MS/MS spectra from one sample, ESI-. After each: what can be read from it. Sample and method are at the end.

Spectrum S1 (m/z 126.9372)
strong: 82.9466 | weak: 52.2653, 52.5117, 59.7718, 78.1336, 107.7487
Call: Likely inorganic or metal-containing ion. This scan alone may not settle the call. RT 1968 s. Collision energy 53.

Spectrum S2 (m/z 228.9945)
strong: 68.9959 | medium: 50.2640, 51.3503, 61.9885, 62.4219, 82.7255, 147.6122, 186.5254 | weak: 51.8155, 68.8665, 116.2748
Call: The ion is C4H3F6O4-. Class: Organooxygen compounds. This scan alone may not settle the call. RT 1969 s. Collision energy 53.
Peaks: 68.9959 CF3-

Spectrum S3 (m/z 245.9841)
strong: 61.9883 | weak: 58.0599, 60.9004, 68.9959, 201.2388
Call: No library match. Tentative formulas, best first: C4H9NO7PS- (score 0.27, explains 70%). RT 1972 s. Collision energy 53.

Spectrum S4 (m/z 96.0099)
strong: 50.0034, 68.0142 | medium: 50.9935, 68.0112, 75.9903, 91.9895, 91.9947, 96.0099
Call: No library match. No confident formula. Precursor loses CO to 68.0142, CH2O2 to 50.0034. Small ions: 68.0142 C3H2NO-. RT 1975 s. Collision energy 53.

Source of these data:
Sample origin: Mus musculus
Acquired on: Thermo Q Exactive Orbitrap
Material: duodenum intestinal content
Time: 4 h after injection
Treatment: vehicle (saline)
Sample metadata: treatment group: Vehicle; sample source: Intestinal content; chromatography: HILIC; Merck SeQuant ZIC-HILIC (150 x 2.1 mm, 5 µm)
Dataset: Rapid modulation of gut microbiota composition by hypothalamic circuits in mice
